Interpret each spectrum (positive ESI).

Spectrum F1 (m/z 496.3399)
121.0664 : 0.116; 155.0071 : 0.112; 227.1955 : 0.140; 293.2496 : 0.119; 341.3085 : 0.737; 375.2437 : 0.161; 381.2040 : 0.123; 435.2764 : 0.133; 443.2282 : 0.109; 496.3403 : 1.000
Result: Ion formula probably C24H51NO7P+. This scan alone may not settle the call. RT 6.5 min.

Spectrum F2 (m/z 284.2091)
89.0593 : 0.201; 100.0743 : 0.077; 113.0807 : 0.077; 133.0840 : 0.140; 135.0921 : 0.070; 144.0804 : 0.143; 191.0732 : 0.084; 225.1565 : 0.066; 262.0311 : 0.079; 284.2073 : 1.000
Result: Not annotated. RT 2.9 min.

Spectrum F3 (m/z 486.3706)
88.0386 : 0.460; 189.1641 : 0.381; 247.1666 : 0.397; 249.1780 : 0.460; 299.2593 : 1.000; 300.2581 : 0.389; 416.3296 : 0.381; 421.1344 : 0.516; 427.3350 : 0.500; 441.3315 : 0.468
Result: Small ions: 88.0386 C3H6NO2+. RT 5.3 min.

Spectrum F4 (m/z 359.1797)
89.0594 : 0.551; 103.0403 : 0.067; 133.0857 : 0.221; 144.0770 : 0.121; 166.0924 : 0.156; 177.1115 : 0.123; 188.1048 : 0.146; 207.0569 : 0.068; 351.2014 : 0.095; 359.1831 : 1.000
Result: Small ions: 89.0594 C4H9O2+. RT 3.1 min.

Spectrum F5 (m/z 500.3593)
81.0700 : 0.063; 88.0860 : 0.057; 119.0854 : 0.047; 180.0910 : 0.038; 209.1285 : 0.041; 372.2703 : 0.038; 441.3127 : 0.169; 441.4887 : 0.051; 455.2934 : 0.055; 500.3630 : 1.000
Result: Small ions: 119.0854 C9H11+, 88.0860 C3H10N3+, 81.0700 C6H9+. RT 4.3 min.

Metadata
Organism: Homo sapiens
Acquired on: maXis
Study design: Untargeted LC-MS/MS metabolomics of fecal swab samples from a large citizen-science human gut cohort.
Material: feces
Extract: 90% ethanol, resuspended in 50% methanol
Clinical group: unhealthy (not otherwise specified)
Project: AmericanGut3K dataset
Tags: Fecal
